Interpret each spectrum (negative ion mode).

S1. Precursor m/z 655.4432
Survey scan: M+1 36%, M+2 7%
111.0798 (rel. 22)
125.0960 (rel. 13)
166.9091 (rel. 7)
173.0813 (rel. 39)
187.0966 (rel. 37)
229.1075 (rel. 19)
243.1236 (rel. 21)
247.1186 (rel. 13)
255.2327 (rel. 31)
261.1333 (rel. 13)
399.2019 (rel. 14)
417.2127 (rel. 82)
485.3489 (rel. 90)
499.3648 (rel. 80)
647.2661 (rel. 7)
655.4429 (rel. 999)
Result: Tentative composition C36H63O10-. Retention 8.0 min. CE 21.5.
Peaks: 173.0813 C8H13O4-; 187.0966 C9H15O4-; 229.1075 C11H17O5-; 243.1236 C12H19O5-; 247.1186 C11H19O6-; 255.2327 C16H31O2-; 261.1333 C12H21O6-; 399.2019 C20H31O8-; 417.2127 C20H33O9-; 485.3489 C27H49O7- (loss of C9H14O3); 499.3648 C28H51O7- (loss of C8H12O3); 655.4429 C36H63O10- precursor

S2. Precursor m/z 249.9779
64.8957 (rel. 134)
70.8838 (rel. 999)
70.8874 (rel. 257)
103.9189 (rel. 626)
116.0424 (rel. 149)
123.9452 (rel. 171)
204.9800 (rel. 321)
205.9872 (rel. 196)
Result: Reads as inorganic or metal-containing ion. Confidence 0.80. Retention 8.1 min. CE 21.5.

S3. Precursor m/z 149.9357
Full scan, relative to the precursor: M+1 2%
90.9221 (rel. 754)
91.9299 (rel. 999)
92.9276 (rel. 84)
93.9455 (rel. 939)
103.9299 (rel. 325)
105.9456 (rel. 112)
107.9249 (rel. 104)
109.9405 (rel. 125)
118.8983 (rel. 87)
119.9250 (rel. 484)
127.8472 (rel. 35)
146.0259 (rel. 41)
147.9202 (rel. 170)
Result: Reads as inorganic or metal-containing ion. Confidence 0.80. Retention 8.1 min. CE 21.5.

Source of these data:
Organism or sample type: Solanum lycopersicum
Acquired on: Thermo Q Exactive Plus Orbitrap
Study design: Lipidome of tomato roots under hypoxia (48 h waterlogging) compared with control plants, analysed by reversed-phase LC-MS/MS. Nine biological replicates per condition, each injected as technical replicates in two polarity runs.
Treatment: hypoxia (48 h waterlogging)
Strain: Moneymaker
Method: C30 reversed phase, negative mode
Material: roots
Extract: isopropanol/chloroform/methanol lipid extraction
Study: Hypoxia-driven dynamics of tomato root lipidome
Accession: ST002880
